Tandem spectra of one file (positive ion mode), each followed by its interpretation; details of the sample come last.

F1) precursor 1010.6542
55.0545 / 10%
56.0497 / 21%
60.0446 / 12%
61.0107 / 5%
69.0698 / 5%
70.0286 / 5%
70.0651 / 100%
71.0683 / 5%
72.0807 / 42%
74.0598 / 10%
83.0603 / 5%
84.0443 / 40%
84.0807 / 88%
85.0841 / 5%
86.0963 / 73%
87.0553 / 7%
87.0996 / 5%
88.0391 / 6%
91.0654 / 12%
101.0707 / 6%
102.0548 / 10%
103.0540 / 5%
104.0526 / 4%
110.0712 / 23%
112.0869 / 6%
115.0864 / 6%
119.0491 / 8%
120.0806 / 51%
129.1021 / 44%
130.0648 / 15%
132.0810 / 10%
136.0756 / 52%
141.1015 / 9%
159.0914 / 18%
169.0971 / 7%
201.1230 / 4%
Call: Low-mass fragments fit 136.0756 C8H10NO+, 120.0806 C8H10N+, 86.0963 C5H12N+, 84.0807 C5H10N+, 70.0651 C4H8N+. Elutes at 5.0 min.

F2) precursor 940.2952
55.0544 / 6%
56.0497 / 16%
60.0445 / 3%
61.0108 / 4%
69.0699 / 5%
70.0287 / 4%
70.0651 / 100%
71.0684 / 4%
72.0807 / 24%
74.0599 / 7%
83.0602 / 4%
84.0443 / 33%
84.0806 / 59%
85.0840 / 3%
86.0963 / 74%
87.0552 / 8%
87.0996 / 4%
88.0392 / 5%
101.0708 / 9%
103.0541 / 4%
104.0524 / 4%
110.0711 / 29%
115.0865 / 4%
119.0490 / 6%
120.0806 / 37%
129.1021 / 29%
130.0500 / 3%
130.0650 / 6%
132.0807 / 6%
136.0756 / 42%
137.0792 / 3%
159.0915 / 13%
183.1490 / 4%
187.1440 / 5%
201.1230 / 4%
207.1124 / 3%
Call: Low-mass fragments fit 136.0756 C8H10NO+, 120.0806 C8H10N+, 86.0963 C5H12N+, 84.0806 C5H10N+, 70.0651 C4H8N+. Elutes at 5.0 min.

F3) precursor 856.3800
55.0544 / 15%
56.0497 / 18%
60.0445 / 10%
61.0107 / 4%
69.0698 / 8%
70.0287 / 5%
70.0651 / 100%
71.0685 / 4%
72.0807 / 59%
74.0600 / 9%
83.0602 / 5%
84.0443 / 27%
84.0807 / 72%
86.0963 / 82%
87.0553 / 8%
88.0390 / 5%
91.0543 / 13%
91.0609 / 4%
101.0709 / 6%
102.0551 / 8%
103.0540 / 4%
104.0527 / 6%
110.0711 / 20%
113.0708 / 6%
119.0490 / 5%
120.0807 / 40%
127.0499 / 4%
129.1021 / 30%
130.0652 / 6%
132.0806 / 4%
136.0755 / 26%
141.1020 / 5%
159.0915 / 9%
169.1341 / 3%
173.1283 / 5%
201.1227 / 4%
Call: Low-mass fragments fit 120.0807 C8H10N+, 86.0963 C5H12N+, 84.0807 C5H10N+, 72.0807 C4H10N+, 70.0651 C4H8N+. Elutes at 4.9 min.

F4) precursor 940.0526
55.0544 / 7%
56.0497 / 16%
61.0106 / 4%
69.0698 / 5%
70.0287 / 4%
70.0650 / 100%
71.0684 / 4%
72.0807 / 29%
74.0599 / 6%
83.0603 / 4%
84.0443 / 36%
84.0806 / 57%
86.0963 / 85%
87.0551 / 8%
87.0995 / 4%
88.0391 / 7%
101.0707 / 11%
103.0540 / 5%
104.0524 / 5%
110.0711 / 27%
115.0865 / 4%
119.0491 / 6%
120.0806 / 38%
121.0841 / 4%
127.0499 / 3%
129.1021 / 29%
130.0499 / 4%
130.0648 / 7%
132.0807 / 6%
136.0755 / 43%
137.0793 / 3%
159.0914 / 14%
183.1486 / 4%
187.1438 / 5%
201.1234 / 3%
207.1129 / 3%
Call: Low-mass fragments fit 136.0755 C8H10NO+, 120.0806 C8H10N+, 86.0963 C5H12N+, 84.0806 C5H10N+, 70.0650 C4H8N+. Elutes at 5.0 min.

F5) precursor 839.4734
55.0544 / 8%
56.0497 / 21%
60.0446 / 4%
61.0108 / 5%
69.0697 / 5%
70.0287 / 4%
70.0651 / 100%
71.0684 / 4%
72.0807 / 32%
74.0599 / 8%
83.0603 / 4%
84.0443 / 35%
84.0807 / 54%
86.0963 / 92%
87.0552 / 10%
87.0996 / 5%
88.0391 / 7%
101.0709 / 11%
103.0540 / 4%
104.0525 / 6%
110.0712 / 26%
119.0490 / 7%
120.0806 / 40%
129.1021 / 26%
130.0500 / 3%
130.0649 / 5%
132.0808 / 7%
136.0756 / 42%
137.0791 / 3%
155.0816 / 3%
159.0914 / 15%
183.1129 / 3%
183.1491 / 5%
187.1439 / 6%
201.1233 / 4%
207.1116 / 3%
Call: Tentative composition C43H64N7O10+. The selected precursor is its M+1 isotope peak. Confidence 0.71. Elutes at 5.0 min.

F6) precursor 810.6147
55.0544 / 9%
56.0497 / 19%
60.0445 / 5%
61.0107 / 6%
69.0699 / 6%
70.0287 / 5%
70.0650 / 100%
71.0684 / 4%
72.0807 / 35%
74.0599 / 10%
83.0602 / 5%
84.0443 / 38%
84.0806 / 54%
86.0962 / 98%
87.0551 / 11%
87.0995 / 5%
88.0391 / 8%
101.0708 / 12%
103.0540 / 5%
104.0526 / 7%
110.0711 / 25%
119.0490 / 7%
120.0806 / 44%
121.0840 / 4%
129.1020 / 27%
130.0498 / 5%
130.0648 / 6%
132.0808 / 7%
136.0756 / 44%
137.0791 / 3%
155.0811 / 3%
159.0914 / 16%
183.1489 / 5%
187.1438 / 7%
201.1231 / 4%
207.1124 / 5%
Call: Low-mass fragments fit 136.0756 C8H10NO+, 120.0806 C8H10N+, 86.0962 C5H12N+, 84.0806 C5H10N+, 70.0650 C4H8N+. Elutes at 5.0 min.

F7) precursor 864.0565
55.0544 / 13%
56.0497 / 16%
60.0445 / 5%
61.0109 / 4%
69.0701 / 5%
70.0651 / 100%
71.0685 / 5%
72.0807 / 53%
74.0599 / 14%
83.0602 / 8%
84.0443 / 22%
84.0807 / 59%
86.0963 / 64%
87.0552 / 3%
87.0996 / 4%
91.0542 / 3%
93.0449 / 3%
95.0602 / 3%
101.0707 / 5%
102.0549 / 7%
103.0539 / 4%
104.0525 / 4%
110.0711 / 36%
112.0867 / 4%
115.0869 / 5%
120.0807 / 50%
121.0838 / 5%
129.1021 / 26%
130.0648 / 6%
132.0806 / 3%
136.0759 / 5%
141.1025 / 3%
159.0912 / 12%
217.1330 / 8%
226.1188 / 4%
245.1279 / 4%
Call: Low-mass fragments fit 120.0807 C8H10N+, 86.0963 C5H12N+, 84.0807 C5H10N+, 72.0807 C4H10N+, 70.0651 C4H8N+. Elutes at 4.9 min.

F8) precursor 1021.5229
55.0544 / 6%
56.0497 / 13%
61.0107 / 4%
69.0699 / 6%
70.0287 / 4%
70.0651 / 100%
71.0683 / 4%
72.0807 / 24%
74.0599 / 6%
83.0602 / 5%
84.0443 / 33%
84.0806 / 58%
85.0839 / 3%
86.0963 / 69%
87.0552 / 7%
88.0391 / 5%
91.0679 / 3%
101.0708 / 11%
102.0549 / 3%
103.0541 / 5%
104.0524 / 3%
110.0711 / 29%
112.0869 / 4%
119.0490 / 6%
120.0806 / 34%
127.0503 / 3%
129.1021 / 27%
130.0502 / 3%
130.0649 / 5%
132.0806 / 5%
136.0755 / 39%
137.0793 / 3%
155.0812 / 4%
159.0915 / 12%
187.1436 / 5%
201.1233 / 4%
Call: Low-mass fragments fit 136.0755 C8H10NO+, 120.0806 C8H10N+, 86.0963 C5H12N+, 84.0806 C5H10N+, 70.0651 C4H8N+. Elutes at 5.0 min.

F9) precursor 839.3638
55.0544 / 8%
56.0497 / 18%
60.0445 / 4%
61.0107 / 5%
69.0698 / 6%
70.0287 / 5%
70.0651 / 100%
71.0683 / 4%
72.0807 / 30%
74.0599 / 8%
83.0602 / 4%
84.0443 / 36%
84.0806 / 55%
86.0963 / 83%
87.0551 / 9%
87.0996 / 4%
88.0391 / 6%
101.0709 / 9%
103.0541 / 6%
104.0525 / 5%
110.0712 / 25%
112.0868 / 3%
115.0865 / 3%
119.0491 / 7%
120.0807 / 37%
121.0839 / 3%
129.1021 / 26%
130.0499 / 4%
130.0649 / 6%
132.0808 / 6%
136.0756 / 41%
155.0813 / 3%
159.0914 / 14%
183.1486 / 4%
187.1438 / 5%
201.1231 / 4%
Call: Low-mass fragments fit 136.0756 C8H10NO+, 120.0807 C8H10N+, 86.0963 C5H12N+, 84.0806 C5H10N+, 70.0651 C4H8N+. Elutes at 5.0 min.

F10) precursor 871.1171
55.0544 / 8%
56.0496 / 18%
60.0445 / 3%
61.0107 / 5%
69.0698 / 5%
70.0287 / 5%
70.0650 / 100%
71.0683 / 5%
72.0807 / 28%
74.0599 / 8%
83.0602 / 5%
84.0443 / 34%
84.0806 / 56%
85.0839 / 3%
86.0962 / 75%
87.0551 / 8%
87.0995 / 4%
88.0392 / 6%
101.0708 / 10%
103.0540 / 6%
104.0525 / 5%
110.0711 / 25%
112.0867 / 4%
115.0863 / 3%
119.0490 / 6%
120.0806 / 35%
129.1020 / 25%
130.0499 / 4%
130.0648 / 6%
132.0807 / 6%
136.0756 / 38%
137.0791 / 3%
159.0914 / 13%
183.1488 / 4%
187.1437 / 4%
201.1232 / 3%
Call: Low-mass fragments fit 136.0756 C8H10NO+, 120.0806 C8H10N+, 86.0962 C5H12N+, 84.0806 C5H10N+, 70.0650 C4H8N+. Elutes at 5.0 min.

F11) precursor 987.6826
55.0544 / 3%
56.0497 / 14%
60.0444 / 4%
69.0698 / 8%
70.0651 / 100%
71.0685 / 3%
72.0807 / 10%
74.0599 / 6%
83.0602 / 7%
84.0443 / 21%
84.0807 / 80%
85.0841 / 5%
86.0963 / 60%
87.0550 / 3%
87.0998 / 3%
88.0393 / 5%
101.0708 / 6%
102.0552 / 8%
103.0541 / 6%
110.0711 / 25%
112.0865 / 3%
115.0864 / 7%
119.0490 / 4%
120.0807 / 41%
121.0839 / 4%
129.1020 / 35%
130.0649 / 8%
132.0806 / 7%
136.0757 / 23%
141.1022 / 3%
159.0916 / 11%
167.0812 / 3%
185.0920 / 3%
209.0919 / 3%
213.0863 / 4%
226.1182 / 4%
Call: Low-mass fragments fit 129.1020 C6H13N2O+, 120.0807 C8H10N+, 86.0963 C5H12N+, 84.0807 C5H10N+, 70.0651 C4H8N+. Elutes at 4.9 min.

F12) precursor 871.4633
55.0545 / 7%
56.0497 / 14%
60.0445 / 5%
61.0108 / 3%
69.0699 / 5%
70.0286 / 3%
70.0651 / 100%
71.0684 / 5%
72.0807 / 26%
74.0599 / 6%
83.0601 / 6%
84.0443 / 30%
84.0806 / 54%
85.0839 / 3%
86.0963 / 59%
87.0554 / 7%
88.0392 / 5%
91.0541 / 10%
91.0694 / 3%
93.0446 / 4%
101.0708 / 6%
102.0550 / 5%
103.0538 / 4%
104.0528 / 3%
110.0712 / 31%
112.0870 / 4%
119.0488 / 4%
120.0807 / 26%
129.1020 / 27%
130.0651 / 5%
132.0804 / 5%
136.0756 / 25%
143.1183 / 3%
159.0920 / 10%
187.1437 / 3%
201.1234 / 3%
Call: Low-mass fragments fit 110.0712 C5H8N3+, 86.0963 C5H12N+, 84.0806 C5H10N+, 84.0443 C4H6NO+, 70.0651 C4H8N+. Elutes at 4.9 min.

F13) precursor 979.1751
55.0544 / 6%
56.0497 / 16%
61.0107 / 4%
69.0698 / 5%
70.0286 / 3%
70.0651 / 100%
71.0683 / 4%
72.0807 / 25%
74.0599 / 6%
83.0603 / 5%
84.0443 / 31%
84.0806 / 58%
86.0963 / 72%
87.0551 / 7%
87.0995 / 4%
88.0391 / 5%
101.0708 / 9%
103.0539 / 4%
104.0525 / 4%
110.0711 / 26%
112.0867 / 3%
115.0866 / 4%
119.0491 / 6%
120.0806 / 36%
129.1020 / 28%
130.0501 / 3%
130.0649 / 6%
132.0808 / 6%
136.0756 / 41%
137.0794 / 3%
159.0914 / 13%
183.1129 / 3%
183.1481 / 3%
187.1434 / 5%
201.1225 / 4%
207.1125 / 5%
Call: Low-mass fragments fit 136.0756 C8H10NO+, 120.0806 C8H10N+, 86.0963 C5H12N+, 84.0806 C5H10N+, 70.0651 C4H8N+. Elutes at 5.0 min.

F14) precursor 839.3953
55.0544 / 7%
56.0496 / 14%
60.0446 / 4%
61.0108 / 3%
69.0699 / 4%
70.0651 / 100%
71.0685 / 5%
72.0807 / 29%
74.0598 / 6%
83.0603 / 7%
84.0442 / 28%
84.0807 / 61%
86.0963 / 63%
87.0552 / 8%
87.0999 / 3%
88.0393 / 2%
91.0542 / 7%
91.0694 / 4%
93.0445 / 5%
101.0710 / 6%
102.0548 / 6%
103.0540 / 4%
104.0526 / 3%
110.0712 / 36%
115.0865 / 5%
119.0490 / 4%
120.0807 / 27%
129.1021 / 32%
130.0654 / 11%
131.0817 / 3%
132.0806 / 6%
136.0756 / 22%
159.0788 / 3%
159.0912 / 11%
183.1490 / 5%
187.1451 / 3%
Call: Low-mass fragments fit 129.1021 C6H13N2O+, 110.0712 C5H8N3+, 86.0963 C5H12N+, 84.0807 C5H10N+, 70.0651 C4H8N+. Elutes at 4.9 min.

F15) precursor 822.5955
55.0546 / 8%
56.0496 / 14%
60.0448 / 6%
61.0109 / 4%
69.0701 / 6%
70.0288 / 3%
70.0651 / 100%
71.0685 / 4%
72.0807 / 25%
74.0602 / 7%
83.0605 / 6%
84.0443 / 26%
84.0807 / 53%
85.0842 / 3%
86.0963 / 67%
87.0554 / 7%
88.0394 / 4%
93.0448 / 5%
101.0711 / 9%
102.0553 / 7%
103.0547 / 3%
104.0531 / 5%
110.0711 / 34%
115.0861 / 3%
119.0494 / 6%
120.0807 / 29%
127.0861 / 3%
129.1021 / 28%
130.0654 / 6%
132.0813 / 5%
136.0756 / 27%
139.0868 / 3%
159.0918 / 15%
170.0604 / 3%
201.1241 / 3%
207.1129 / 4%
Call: Low-mass fragments fit 120.0807 C8H10N+, 110.0711 C5H8N3+, 86.0963 C5H12N+, 84.0807 C5H10N+, 70.0651 C4H8N+. Elutes at 5.0 min.

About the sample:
Organism or sample type: Mus musculus
Mass spectrometer: Q Exactive
Run details: genotype: wild type; extract: 70% methanol; material: liver
Data set: BAAT knockout mouse metabolome
